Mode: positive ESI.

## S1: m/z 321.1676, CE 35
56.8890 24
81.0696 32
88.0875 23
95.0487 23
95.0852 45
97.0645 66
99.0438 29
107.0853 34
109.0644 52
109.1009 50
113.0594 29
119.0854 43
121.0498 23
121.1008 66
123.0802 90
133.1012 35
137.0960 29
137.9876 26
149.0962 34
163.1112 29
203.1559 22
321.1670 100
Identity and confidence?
Tentative composition C16H26NaO5+. This ion alone may not settle the call. It comes off at 12.7 min.

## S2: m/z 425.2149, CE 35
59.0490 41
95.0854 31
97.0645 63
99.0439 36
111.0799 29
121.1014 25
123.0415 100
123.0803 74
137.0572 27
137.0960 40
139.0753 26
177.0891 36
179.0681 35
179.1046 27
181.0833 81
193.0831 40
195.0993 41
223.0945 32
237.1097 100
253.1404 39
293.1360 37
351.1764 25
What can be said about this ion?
Likely formula C20H34O8 ([M+Na]+, ion C20H34NaO8+). This scan alone may not settle the call. It comes off at 12.6 min.

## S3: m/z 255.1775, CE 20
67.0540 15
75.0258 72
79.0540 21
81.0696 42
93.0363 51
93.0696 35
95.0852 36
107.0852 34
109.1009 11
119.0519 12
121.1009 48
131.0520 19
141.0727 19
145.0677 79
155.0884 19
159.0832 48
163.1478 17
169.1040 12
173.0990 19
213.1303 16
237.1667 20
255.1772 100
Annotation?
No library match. Ranked ion formulas (unconfirmed): C15H27OS+ (score 0.82, explains 100%). If C15H27OS+: fragments: 159.0832 C8H15OS+, 145.0677 C7H13OS+, 93.0363 C3H9OS+, 75.0258 C3H7S+. Mass differences fit H2O to 237.1667, C3H6 to 213.1303. It comes off at 12.5 min.

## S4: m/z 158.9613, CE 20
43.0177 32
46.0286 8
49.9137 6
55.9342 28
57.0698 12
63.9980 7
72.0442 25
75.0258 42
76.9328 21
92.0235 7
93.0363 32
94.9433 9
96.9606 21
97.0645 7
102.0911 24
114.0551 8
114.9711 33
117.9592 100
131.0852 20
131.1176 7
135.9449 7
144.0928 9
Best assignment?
Likely iron adduct ion: FeC3H5NO3+. This scan alone may not settle the call. It comes off at 12.8 min.

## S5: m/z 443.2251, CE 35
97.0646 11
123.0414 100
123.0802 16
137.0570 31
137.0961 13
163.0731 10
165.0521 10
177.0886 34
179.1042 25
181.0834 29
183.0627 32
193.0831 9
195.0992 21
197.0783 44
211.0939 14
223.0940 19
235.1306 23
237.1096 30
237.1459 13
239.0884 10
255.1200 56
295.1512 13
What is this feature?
Fragments: 255.1200 C11H20NaO5+, 197.0783 C8H14NaO4+, 183.0627 C7H12NaO4+, 177.0886 C9H14NaO2+, 137.0570 C6H10NaO2+, 123.0414 C5H8NaO2+. Likely formula C20H36O9 ([M+Na]+, ion C20H36NaO9+). It comes off at 12.6 min.

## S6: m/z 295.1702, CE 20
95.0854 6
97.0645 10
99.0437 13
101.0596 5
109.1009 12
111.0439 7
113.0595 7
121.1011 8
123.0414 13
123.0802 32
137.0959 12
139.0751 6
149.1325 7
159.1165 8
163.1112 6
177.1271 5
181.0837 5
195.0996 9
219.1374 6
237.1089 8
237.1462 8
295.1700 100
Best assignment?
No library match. No confident formula. Low-mass fragments fit 159.1165 C12H15+, 149.1325 C11H17+, 137.0959 C9H13O+, 123.0802 C8H11O+, 121.1011 C9H13+, 109.1009 C8H13+, 99.0437 C5H7O2+, 97.0645 C6H9O+. The spectrum may be mixed. It comes off at 12.6 min.

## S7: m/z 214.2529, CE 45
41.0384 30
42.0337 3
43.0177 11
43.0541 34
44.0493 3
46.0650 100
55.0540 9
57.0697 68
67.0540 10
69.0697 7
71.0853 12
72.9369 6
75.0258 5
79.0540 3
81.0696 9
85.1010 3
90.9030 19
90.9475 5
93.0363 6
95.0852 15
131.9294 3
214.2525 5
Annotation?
Assigned ions: 57.0697 C4H9+, 46.0650 C2H8N+, 43.0541 C3H7+. [M+H]+ of C14H31N; a weak lead is N,N-Dimethyldodecylamine, CCCCCCCCCCCCN(C)C or something close to it. Likely class: Organonitrogen compounds. It comes off at 12.6 min.
Candidates for C14H31N [M+H]+, with the chance of each: N,N-Dimethyldodecylamine, CCCCCCCCCCCCN(C)C, p=65% | not listed, p=35%

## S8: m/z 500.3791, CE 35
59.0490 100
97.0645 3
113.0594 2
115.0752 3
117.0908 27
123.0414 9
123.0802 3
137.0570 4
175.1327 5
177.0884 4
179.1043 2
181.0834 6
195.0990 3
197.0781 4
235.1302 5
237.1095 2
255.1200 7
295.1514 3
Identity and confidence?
Assigned ions: 175.1327 C9H19O3+, 117.0908 C6H13O2+, 59.0490 C3H7O+. Likely PPG (8), CC(O)COC(C)COC(C)COC(C)COC(C)COC(C)COC(C)COC(C)CO (C24H50O9, [M+NH4]+). Likely class: Organooxygen compounds. It comes off at 12.7 min.
Candidates for C24H50O9 [M+NH4]+, with the chance of each: PPG (8), CC(O)COC(C)COC(C)COC(C)COC(C)COC(C)COC(C)COC(C)CO, p=86% | not listed, p=14%

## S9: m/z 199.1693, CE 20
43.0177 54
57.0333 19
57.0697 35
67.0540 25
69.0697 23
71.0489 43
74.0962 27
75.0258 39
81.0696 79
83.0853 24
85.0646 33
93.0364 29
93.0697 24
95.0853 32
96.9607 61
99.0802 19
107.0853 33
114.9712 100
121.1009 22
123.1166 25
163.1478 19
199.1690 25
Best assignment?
Fragments: 107.0853 C8H11+, 85.0646 C5H9O+, 81.0696 C6H9+, 71.0489 C4H7O+, 57.0697 C4H9+, 43.0177 C2H3O+. Likely formula C12H22O2 ([M+H]+, ion C12H23O2+). It comes off at 12.6 min.

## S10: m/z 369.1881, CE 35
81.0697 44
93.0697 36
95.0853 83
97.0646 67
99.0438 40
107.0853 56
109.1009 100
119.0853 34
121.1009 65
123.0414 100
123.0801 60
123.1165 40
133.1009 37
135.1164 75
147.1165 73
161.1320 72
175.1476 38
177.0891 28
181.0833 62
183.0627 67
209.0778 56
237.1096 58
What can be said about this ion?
Likely formula C17H30O7 ([M+Na]+, ion C17H30NaO7+). This scan alone may not settle the call. It comes off at 12.9 min.

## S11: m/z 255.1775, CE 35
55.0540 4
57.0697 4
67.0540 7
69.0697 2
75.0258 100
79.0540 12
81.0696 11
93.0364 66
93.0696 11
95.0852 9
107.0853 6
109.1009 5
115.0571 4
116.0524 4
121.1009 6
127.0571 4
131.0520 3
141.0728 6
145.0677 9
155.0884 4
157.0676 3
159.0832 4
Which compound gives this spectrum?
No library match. Ranked ion formulas (unconfirmed): C15H27OS+ (score 0.86, explains 97%). Low-mass fragments fit 121.1009 C9H13+, 107.0853 C8H11+, 95.0852 C7H11+, 93.0696 C7H9+, 81.0696 C6H9+, 79.0540 C6H7+, 67.0540 C5H7+. It comes off at 12.9 min.

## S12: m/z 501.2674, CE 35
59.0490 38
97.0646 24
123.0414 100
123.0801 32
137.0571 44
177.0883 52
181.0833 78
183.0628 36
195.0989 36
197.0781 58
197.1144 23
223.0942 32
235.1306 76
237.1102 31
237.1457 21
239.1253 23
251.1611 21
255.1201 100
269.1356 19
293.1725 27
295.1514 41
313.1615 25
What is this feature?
Peaks explained: 255.1201 C11H20NaO5+, 181.0833 C8H14NaO3+, 123.0414 C5H8NaO2+. Tentative composition C23H42NaO10+. It comes off at 12.8 min.

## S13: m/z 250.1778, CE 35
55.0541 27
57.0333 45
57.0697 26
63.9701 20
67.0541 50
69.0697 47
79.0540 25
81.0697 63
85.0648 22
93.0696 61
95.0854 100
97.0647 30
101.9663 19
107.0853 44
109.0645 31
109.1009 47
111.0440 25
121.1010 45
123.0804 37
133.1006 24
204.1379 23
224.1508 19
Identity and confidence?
Likely formula C13H25NO2 ([M+Na]+, ion C13H25NNaO2+). This ion alone may not settle the call. It comes off at 12.8 min.

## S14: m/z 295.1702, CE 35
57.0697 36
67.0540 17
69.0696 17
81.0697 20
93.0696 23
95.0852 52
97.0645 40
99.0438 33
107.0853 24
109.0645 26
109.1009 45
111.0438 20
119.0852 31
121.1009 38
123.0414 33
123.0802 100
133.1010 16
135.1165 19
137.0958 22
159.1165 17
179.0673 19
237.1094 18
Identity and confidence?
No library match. No confident formula. Low-mass fragments fit 123.0802 C8H11O+, 121.1009 C9H13+, 119.0852 C9H11+, 109.1009 C8H13+, 99.0438 C5H7O2+, 97.0645 C6H9O+, 95.0852 C7H11+, 57.0697 C4H9+. The spectrum may be mixed. It comes off at 12.8 min.

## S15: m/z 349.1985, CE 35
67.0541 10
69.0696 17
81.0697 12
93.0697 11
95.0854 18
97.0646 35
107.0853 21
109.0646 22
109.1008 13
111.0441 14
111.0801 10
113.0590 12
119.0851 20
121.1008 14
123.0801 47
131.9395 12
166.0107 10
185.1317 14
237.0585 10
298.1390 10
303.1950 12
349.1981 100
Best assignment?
Tentative composition C18H30NaO5+. The call may need more than this one scan. It comes off at 12.8 min.

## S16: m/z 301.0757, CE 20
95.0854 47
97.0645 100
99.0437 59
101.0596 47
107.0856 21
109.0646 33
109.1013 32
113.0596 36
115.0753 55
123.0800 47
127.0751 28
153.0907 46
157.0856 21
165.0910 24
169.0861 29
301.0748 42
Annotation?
Composition C18H15NaOP+; not identified further. This ion alone may not settle the call. Much of the strong signal is not assigned to this ion. It comes off at 12.8 min.

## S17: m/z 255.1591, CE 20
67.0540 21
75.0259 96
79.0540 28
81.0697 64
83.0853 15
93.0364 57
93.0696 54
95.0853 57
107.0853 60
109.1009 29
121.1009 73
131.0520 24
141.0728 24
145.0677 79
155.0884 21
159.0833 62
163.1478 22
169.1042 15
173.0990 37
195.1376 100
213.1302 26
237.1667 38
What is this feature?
Fragments: 195.1376 C12H19O2+, 121.1009 C9H13+, 107.0853 C8H11+, 95.0853 C7H11+, 93.0696 C7H9+, 81.0697 C6H9+. Tentative composition C14H23O4+. The spectrum may be mixed. It comes off at 12.9 min.
Candidates for C14H22O4 [M+H]+, with the chance of each: CC(=O)OC=C(C)C1CCC(C)C1COC(C)=O, p=7% | CC(=O)OCC1C(C)C=CC(C)C1COC(C)=O, p=3% | not listed, p=90%

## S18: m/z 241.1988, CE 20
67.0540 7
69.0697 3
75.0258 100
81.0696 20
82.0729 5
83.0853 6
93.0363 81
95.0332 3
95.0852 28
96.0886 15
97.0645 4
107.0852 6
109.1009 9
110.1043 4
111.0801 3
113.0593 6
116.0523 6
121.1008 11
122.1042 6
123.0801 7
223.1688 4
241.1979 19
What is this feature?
Composition C14H26NO2+; not identified further. The selected precursor is its M+1 isotope peak. It comes off at 12.9 min.

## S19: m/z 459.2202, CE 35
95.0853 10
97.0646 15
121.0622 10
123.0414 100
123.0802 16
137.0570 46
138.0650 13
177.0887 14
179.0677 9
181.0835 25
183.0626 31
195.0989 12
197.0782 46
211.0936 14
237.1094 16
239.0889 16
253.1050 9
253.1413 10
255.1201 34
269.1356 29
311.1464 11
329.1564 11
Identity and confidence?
Likely magnesium adduct ion: MgC16H38N3O8Cl+. It comes off at 12.6 min.

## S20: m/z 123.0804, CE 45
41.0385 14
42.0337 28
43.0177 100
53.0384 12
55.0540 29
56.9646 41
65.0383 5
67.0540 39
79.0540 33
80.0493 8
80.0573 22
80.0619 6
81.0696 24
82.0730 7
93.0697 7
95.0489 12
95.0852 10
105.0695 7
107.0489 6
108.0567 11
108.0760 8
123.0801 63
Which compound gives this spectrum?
Fragments: 67.0540 C5H7+, 43.0177 C2H3O+. Likely formula C8H10O ([M+H]+, ion C8H11O+). It comes off at 12.7 min.

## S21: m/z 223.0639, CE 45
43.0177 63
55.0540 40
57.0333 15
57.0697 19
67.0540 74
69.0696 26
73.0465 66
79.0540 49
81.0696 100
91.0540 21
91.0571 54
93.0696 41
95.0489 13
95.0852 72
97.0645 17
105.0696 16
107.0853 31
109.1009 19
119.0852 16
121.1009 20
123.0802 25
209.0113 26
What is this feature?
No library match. No confident formula. Low-mass fragments fit 107.0853 C8H11+, 95.0852 C7H11+, 93.0696 C7H9+, 81.0696 C6H9+, 79.0540 C6H7+, 67.0540 C5H7+, 55.0540 C4H7+, 43.0177 C2H3O+. It comes off at 12.9 min.

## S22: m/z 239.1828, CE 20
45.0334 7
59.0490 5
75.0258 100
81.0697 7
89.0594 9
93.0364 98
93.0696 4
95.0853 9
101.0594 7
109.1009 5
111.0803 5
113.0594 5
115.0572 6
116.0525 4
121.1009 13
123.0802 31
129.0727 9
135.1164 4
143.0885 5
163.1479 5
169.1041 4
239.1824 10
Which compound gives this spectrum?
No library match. No confident formula. Low-mass fragments fit 121.1009 C9H13+, 95.0853 C7H11+, 81.0697 C6H9+. The spectrum may be mixed. It comes off at 12.6 min.

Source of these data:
Organism or sample type: Homo sapiens
Instrument: Thermo Orbitrap Fusion Lumos Tribrid
Study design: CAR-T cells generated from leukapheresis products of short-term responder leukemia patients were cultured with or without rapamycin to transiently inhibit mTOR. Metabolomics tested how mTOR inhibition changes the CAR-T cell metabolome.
Treatment: rapamycin (mTOR inhibitor)
Material: CAR-T cells
Method: reversed-phase positive mode
Health: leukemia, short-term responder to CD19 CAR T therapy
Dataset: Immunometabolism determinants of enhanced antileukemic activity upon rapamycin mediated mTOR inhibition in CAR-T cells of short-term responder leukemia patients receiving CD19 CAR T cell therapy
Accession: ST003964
